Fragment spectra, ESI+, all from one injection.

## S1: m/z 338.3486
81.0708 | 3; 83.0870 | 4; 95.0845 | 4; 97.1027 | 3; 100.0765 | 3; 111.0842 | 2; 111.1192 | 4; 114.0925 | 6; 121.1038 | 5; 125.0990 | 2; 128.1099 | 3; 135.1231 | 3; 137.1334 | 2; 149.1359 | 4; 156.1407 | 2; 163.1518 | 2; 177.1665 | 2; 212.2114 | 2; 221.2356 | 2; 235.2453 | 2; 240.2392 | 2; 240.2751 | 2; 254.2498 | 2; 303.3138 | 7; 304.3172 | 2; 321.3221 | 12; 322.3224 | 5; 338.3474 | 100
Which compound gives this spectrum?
Mass differences fit NH3 to 321.3221. Small ions: 137.1334 C10H17+, 114.0925 C6H12NO+, 100.0765 C5H10NO+, 81.0708 C6H9+. Eluted at 497 s.

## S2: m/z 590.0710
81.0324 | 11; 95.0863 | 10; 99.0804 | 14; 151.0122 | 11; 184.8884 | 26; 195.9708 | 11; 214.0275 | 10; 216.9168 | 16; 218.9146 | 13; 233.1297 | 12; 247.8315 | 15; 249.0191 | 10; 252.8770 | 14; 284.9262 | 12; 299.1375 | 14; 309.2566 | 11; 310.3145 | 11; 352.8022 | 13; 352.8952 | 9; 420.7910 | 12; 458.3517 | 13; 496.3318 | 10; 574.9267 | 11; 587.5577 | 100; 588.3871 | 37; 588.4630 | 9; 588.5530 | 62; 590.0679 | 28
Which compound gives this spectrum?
Reads as inorganic or metal-containing ion. A better scan would help confirm this. (p = 0.75). Eluted at 524 s.

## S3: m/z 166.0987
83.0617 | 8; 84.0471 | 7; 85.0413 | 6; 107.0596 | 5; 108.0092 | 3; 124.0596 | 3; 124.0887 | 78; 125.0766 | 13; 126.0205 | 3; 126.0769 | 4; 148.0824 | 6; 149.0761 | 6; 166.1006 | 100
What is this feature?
Ranked ion formulas (unconfirmed): C8H12N3O+ 0.58. If right, neutral C8H11N3O, [M+H]+. Under C8H12N3O+: peaks explained: 107.0596 C6H7N2+, 83.0617 C4H7N2+. Mass differences fit C2H2O to 124.0887. Eluted at 487 s.

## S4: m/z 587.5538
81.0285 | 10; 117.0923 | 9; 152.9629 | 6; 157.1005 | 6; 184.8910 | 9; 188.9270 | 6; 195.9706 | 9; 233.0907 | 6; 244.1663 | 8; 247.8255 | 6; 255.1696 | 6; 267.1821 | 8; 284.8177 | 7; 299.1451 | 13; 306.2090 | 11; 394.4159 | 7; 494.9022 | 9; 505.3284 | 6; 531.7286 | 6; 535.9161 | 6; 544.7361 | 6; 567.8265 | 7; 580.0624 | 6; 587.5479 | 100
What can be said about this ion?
Ion formula probably C36H72N2NaO2+. Another ion of the same compound would help confirm this. Eluted at 527 s.

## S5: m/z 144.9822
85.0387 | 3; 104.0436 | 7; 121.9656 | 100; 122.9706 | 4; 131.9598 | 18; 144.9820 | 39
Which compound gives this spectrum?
Reads as inorganic or metal-containing ion. (p = 0.80). Eluted at 522 s.

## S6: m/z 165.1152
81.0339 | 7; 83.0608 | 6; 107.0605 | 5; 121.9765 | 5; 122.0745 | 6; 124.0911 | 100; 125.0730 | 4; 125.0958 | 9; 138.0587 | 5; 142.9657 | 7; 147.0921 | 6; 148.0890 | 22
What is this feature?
Mass differences fit NH3 to 148.0890. Small ions: 83.0608 C4H7N2+. Eluted at 507 s.

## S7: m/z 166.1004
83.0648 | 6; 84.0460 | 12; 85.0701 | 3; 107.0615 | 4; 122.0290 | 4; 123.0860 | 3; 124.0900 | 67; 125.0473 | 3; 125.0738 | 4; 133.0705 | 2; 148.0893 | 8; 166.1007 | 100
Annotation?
Mass differences fit H2O to 148.0893, C2H2O to 124.0900. Eluted at 493 s.

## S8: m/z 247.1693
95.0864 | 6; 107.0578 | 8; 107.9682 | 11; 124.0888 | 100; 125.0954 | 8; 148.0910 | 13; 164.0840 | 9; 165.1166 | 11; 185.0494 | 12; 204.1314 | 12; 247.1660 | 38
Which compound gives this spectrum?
Ion formula probably C16H23O2+. (p = 0.54). Eluted at 491 s.
Peaks:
125.0954: C8H13O+
95.0864: C7H11+

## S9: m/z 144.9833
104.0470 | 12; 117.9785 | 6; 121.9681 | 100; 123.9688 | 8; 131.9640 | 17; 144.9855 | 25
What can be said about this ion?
Ion formula probably C5H2N2NaS+. The call may need more than this one scan. Some main peaks are unassigned, so the spectrum may be mixed. Eluted at 508 s.

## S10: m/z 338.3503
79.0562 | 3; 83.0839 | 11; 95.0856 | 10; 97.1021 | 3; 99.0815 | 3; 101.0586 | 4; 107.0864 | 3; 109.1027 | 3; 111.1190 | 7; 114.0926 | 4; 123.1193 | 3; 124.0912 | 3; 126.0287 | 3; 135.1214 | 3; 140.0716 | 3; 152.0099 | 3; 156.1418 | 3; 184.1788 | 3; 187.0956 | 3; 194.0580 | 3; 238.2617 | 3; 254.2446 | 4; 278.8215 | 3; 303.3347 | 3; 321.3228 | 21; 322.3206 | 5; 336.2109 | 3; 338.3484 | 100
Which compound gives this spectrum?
Mass differences fit NH3 to 321.3228. Small ions: 114.0926 C6H12NO+, 107.0864 C8H11+, 99.0815 C6H11O+, 97.1021 C7H13+, 95.0856 C7H11+. Eluted at 499 s.

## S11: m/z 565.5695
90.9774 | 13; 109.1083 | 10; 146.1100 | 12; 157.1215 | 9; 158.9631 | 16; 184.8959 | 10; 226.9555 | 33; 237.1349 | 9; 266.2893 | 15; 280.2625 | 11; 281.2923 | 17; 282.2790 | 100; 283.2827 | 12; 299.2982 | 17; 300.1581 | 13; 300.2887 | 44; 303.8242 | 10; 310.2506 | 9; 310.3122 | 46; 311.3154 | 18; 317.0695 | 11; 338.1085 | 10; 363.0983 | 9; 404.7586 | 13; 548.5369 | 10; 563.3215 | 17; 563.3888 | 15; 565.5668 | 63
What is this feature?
Ion formula probably C36H73N2O2+. A better scan would help confirm this. Eluted at 528 s.

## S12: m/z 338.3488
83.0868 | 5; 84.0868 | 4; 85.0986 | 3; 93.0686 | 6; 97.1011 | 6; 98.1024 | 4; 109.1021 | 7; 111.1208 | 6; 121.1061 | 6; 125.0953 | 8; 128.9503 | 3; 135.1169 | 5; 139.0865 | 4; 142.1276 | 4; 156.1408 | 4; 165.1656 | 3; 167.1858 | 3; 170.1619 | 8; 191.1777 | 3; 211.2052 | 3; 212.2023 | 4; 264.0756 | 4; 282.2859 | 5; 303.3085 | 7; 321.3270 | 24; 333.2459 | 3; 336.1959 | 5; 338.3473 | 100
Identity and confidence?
Mass differences fit C4H8 to 282.2859. Small ions: 135.1169 C10H15+, 109.1021 C8H13+, 97.1011 C7H13+, 83.0868 C6H11+. Eluted at 496 s.

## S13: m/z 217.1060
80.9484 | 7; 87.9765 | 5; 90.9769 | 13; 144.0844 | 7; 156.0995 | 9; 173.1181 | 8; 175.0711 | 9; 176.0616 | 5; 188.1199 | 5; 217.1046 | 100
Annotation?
Reads as inorganic or metal-containing ion. A better scan would help confirm this. (p = 0.69). Eluted at 518 s.

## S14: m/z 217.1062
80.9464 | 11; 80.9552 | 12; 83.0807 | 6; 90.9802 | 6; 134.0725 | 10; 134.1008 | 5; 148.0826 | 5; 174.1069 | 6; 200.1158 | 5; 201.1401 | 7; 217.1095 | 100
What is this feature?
Reads as inorganic or metal-containing ion. A better scan would help confirm this. (p = 0.76). Eluted at 501 s.

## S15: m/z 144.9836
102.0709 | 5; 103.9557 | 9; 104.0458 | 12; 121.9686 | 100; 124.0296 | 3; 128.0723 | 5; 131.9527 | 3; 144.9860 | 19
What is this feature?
Ion formula probably C5H2N2NaS+. A better scan would help confirm this. Some main peaks are unassigned, so the spectrum may be mixed. Eluted at 499 s.

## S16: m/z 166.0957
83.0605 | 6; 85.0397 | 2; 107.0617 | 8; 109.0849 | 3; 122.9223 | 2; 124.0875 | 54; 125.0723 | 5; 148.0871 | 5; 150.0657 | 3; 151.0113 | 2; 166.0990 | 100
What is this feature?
Ranked ion formulas (unconfirmed): C6H13N3NaO+ 0.10. Small ions: 83.0605 C4H7N2+. Eluted at 520 s.

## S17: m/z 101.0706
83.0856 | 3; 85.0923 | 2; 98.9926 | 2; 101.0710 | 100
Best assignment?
Ion formula probably C4H9N2O+. Eluted at 522 s.

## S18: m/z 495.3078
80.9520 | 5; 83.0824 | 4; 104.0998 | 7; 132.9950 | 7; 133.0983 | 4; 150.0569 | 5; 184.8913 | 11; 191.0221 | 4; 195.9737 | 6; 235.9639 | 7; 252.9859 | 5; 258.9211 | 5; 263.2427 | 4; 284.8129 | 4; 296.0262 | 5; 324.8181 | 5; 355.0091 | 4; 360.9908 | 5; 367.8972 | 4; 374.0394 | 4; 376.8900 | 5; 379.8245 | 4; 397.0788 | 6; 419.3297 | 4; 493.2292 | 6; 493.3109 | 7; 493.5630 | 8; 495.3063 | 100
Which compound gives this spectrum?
Ion formula probably C29H44NaO5+. Another ion of the same compound would help confirm this. Eluted at 495 s.

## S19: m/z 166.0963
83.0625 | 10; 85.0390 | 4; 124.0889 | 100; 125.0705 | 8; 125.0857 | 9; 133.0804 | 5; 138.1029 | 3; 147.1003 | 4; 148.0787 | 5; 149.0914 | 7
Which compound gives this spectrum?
Ranked ion formulas (unconfirmed): C8H12N3O+ 0.20. Eluted at 509 s.

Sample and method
Source: Homo sapiens
Mass spectrometer: impact
Study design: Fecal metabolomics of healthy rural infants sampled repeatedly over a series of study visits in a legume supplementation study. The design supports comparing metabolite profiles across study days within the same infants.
Clinical group: healthy
Method: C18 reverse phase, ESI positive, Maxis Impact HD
Material: feces
Time: day 12
Extract: ethanol-water (9:1)
Study: Malawi Legume Study
Repository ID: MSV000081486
